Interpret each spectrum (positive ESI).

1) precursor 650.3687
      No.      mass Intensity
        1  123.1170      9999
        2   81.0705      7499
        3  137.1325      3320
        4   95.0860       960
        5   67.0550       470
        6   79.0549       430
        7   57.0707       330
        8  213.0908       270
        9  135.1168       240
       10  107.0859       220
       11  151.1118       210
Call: Formula candidates: C38H52NO8+, score 0.61. The first would be C38H51NO8 as [M+H]+. If C38H52NO8+: fragment formulas: 137.1325 C10H17+, 123.1170 C9H15+, 95.0860 C7H11+, 81.0705 C6H9+, 79.0549 C6H7+, 67.0550 C5H7+. Collision energy 27.5.

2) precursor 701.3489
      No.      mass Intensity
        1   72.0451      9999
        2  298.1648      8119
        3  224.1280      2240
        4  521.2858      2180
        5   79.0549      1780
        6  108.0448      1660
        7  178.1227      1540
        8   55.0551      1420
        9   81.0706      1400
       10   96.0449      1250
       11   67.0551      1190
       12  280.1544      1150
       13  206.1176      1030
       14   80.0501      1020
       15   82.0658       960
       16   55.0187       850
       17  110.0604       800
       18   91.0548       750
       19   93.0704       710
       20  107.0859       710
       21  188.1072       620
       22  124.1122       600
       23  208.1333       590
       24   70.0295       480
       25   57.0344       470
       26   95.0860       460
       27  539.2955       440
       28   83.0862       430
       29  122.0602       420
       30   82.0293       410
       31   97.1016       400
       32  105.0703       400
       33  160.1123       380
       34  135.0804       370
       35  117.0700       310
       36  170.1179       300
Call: Precursor loses C6H12O6 to 521.2858. Small ions: 124.1122 C8H14N+, 110.0604 C6H8NO+, 108.0448 C6H6NO+, 107.0859 C8H11+, 96.0449 C5H6NO+, 93.0704 C7H9+, 91.0548 C7H7+, 82.0658 C5H8N+, 81.0706 C6H9+, 80.0501 C5H6N+, 79.0549 C6H7+. Collision energy 27.5.

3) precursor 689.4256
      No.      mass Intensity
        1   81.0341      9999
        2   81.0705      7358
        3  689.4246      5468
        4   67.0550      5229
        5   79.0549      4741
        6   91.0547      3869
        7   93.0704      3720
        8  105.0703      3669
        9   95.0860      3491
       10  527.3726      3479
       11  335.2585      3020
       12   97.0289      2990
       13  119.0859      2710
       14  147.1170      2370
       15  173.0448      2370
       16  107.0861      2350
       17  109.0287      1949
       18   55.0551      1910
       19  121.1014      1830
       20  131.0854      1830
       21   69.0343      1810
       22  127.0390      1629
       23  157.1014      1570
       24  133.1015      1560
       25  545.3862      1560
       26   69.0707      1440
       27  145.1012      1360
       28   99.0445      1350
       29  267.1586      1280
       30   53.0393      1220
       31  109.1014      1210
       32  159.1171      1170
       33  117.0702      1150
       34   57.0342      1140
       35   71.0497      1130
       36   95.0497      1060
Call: Precursor loses C6H10O5 to 527.3726. Small ions: 173.0448 C7H9O5+, 159.1171 C12H15+, 157.1014 C12H13+, 147.1170 C11H15+, 145.1012 C11H13+, 133.1015 C10H13+, 131.0854 C10H11+, 127.0390 C6H7O3+, 121.1014 C9H13+, 119.0859 C9H11+, 117.0702 C9H9+, 109.1014 C8H13+, 109.0287 C6H5O2+, 107.0861 C8H11+, 105.0703 C8H9+, 99.0445 C5H7O2+, 97.0289 C5H5O2+, 95.0860 C7H11+, 95.0497 C6H7O+, 93.0704 C7H9+, 91.0547 C7H7+, 81.0705 C6H9+, 81.0341 C5H5O+, 71.0497 C4H7O+. Often a marker: 91.0547 (benzyl or tropylium); isomers are possible. Collision energy 27.5.

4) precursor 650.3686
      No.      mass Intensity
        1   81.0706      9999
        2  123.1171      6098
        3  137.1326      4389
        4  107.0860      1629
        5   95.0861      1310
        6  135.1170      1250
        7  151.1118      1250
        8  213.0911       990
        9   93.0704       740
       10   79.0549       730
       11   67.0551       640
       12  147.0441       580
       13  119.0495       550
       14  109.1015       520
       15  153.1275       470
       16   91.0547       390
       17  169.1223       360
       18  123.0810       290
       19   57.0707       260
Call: Formula candidates: C38H52NO8+, score 0.59. If C38H52NO8+: fragments: 213.0911 C14H13O2+, 153.1275 C10H17O+, 151.1118 C10H15O+, 147.0441 C9H7O2+, 137.1326 C10H17+, 135.1170 C10H15+, 123.1171 C9H15+, 119.0495 C8H7O+, 109.1015 C8H13+, 107.0860 C8H11+, 95.0861 C7H11+, 93.0704 C7H9+, 81.0706 C6H9+, 79.0549 C6H7+, 67.0551 C5H7+. Collision energy 27.5.

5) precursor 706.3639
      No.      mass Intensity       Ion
        1  177.1274      9999 C12H17O+
        2  194.1540      7641 C12H20NO+
        3  364.2480      7499 C21H34NO4+
        4  382.2587      4460 C21H36NO5+
        5   81.0705      3410   C6H9+
        6   67.0550      3000   C5H7+
        7  290.2113      2749 C18H28NO2+
        8   79.0549      2440   C6H7+
        9   93.0704      2419   C7H9+
       10   85.0290      2380 C4H5O2+
       11   69.0707      2259   C5H9+
       12   61.0293      2230 C2H5O2+
       13  268.1906      1899 C15H26NO3+
       14  544.3118      1700 C27H46NO10+ loss of C6H10O5
       15   91.0548      1540   C7H7+
       16  212.1644      1529 C12H22NO2+
       17  526.3010      1490 C27H44NO9+ loss of C6H12O6
       18   97.0289      1369 C5H5O2+
       19   80.0501      1360  C5H6N+
       20   91.0395      1330 C3H7O3+
       21   56.0503      1160  C3H6N+
       22  107.0859      1130  C8H11+
       23   95.0860       990  C7H11+
       24  131.0857       920 C10H11+
       25  117.0701       890   C9H9+
       26  176.1436       830 C12H18N+
       27  149.1325       780 C11H17+
       28  159.1168       780 C12H15+
       29   69.0343       760  C4H5O+
       30  105.0703       750   C8H9+
       31   73.0291       740 C3H5O2+
       32   97.0653       720  C6H9O+
       33   82.0658       680  C5H8N+
       34   96.0814       660 C6H10N+
       35   94.0657       650  C6H8N+
       36   55.0551       620   C4H7+
Call: Ion formula probably C33H56NO15+. Estimated probability 0.53. Collision energy 27.5.

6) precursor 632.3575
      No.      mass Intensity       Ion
        1   81.0705      9999   C6H9+
        2  147.0440      7118 C9H7O2+
        3  137.1324      5029 C10H17+
        4  109.1015      2771  C8H13+
        5  151.1117      1870 C10H15O+
        6   95.0860      1170  C7H11+
        7  119.0493       820  C8H7O+
        8  169.1222       640 C10H17O2+
        9  107.0858       580  C8H11+
       10   79.0549       570   C6H7+
       11  315.1586       510 C19H23O4+
       12   67.0550       480   C5H7+
       13   91.0547       330
Call: Likely formula C38H46O7 ([M+NH4]+, ion C38H50NO7+). Estimated probability 0.85. Collision energy 27.5.

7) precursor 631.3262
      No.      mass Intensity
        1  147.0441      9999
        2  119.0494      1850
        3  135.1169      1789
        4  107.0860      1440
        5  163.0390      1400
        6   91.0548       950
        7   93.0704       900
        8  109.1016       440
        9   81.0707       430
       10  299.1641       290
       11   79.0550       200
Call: Formula candidates: C38H47O8+, score 0.61; C30H51N2O10S+, score 0.11. The first would be C38H46O8 as [M+H]+. If C38H47O8+: main product ions: 163.0390 C9H7O3+, 147.0441 C9H7O2+, 135.1169 C10H15+, 119.0494 C8H7O+, 109.1016 C8H13+, 107.0860 C8H11+, 93.0704 C7H9+, 91.0548 C7H7+, 81.0707 C6H9+. Collision energy 27.5.

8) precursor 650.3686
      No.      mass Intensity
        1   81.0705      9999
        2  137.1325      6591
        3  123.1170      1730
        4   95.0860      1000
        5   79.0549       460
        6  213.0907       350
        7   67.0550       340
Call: Formula candidates: C38H52NO8+, score 0.60. The first would be C38H51NO8 as [M+H]+. If C38H52NO8+: fragment formulas: 137.1325 C10H17+, 123.1170 C9H15+, 95.0860 C7H11+, 81.0705 C6H9+, 79.0549 C6H7+. Collision energy 27.5.

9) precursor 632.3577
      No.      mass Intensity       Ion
        1   81.0706      9999   C6H9+
        2  147.0441      5410 C9H7O2+
        3  137.1325      5307 C10H17+
        4  109.1016      1550  C8H13+
        5   95.0861      1180  C7H11+
        6  151.1118       630 C10H15O+
        7  119.0494       590  C8H7O+
        8   79.0549       560   C6H7+
        9   67.0550       520   C5H7+
       10  107.0859       480  C8H11+
       11   91.0547       310
       12  135.1171       270
       13   93.0706       230
       14  167.1068       210
       15  148.0474       200
Call: Likely formula C38H46O7 ([M+NH4]+, ion C38H50NO7+). Estimated probability 0.85. Collision energy 27.5.

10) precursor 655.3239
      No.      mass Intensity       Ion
        1  655.3234      9999 precursor
        2  519.1991      1639 C28H32NaO8+ loss of C10H16
        3   81.0705       900   C6H9+
        4  351.0837       840 C18H16NaO6+
        5  355.1515       770 C19H24NaO5+
        6  487.2093       480 C28H32NaO6+ loss of C10H16O2
        7  191.1040       220 C10H16NaO2+
        8   95.0860       190  C7H11+
        9  105.0703       140   C8H9+
       10  133.1013       130 C10H13+
       11   79.0549       120   C6H7+
       12  209.1152       110 C10H18NaO3+
       13   67.0551       100   C5H7+
       14  107.0859        90  C8H11+
       15  192.1387        90
       16  137.1324        80 C10H17+
       17  503.2020        70
       18  123.1172        60
       19  367.0793        60
       20  187.0366        50
       21  392.1107        50
       22  520.2031        50
       23  528.2357        50
Call: Likely formula C38H48O8 ([M+Na]+, ion C38H48NaO8+). Estimated probability 0.86. Collision energy 27.5.

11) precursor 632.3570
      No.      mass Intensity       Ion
        1   81.0705      9999   C6H9+
        2  137.1324      4641 C10H17+
        3  123.1169      4260  C9H15+
        4  151.1117      3278 C10H15O+
        5  249.1120      1710 C14H17O4+
        6   95.0860      1210  C7H11+
        7  109.1015       780  C8H13+
        8  107.0859       750  C8H11+
        9  461.1955       680 C28H29O6+ loss of C10H21NO
       10  169.1222       590 C10H17O2+
       11   79.0548       510   C6H7+
       12   67.0550       490   C5H7+
       13  109.0650       430  C7H9O+
       14   57.0707       250
       15  133.1012       210
       16  121.1011       200
Call: Likely formula C38H46O7 ([M+NH4]+, ion C38H50NO7+). Estimated probability 0.82. Collision energy 27.5.

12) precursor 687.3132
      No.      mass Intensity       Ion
        1  355.1513      9999 C19H24NaO5+
        2  396.1780       330
        3  356.1544       310
Call: Ion formula probably C38H48NaO10+. Estimated probability 0.53. Collision energy 27.5.

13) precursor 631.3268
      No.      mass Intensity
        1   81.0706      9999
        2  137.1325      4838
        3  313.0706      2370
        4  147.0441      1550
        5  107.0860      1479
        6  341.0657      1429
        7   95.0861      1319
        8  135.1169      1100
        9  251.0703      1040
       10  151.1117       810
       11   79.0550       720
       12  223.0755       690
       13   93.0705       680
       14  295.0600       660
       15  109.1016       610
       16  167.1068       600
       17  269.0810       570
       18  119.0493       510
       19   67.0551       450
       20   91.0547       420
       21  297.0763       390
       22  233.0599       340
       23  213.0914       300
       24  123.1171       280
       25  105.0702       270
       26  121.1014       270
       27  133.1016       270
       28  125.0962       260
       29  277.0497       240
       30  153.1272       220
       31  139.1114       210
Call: Formula candidates: C38H47O8+, score 0.62. The first would be C38H46O8 as [M+H]+. If C38H47O8+: assigned ions: 341.0657 C18H13O7+, 313.0706 C17H13O6+, 295.0600 C17H11O5+, 269.0810 C16H13O4+, 251.0703 C16H11O3+, 223.0755 C15H11O2+, 167.1068 C10H15O2+, 151.1117 C10H15O+, 147.0441 C9H7O2+, 137.1325 C10H17+, 135.1169 C10H15+, 119.0493 C8H7O+, 109.1016 C8H13+, 107.0860 C8H11+, 95.0861 C7H11+, 93.0705 C7H9+, 91.0547 C7H7+, 81.0706 C6H9+, 79.0550 C6H7+, 67.0551 C5H7+. Collision energy 27.5.

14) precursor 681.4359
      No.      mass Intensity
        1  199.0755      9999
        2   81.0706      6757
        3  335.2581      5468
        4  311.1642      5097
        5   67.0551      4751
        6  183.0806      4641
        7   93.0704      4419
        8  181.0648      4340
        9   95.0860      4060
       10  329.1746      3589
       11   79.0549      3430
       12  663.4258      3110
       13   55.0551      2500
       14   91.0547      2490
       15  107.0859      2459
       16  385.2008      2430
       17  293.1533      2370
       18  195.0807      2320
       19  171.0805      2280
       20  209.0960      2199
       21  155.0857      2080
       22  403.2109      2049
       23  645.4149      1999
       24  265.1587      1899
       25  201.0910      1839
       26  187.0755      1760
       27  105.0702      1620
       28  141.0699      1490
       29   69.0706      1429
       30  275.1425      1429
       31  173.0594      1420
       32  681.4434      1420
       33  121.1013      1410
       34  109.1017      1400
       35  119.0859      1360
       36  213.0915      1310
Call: Precursor loses H2O to 663.4258, 2 H2O to 645.4149. Small ions: 155.0857 C12H11+, 141.0699 C11H9+, 121.1013 C9H13+, 119.0859 C9H11+, 109.1017 C8H13+, 107.0859 C8H11+, 105.0702 C8H9+, 95.0860 C7H11+, 93.0704 C7H9+, 91.0547 C7H7+, 79.0549 C6H7+. Often a marker: 91.0547 (benzyl or tropylium); isomers are possible. Collision energy 27.5.

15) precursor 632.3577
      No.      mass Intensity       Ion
        1   81.0706      9999   C6H9+
        2  147.0441      5410 C9H7O2+
        3  137.1325      5307 C10H17+
        4  109.1016      1550  C8H13+
        5   95.0861      1180  C7H11+
        6  151.1118       630 C10H15O+
        7  119.0494       590  C8H7O+
        8   79.0549       560   C6H7+
        9   67.0550       520   C5H7+
       10  107.0859       480  C8H11+
       11   91.0547       310
       12  135.1171       270
       13   93.0706       230
       14  167.1068       210
       15  148.0474       200
Call: Likely formula C38H46O7 ([M+NH4]+, ion C38H50NO7+). Estimated probability 0.85. Collision energy 27.5.

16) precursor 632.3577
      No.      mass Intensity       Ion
        1   81.0706      9999   C6H9+
        2  147.0441      5410 C9H7O2+
        3  137.1325      5307 C10H17+
        4  109.1016      1550  C8H13+
        5   95.0861      1180  C7H11+
        6  151.1118       630 C10H15O+
        7  119.0494       590  C8H7O+
        8   79.0549       560   C6H7+
        9   67.0550       520   C5H7+
       10  107.0859       480  C8H11+
       11   91.0547       310
       12  135.1171       270
       13   93.0706       230
       14  167.1068       210
       15  148.0474       200
Call: Likely formula C38H46O7 ([M+NH4]+, ion C38H50NO7+). Estimated probability 0.85. Collision energy 27.5.

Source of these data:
Organism listed for the study: Michelia maudiae
Instrument: Q Exactive
Study: Reference metabolome of Michelia maudiae, several tissues, redundant spectra removed
